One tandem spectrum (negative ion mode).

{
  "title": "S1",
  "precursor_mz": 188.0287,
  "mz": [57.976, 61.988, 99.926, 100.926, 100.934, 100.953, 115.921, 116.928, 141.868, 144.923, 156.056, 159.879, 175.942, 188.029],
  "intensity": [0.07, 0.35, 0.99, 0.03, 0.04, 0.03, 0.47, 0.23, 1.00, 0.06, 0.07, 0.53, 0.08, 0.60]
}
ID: Likely inorganic or metal-containing ion. The spectrum may be mixed. Observed at 1.1 min. Collision energy 57.

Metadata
MS platform: Thermo Q Exactive HF hybrid Orbitrap
Study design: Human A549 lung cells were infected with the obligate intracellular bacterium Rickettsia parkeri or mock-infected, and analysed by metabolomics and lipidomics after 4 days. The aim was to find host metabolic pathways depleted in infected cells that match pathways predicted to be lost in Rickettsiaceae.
Run type: blank
Study: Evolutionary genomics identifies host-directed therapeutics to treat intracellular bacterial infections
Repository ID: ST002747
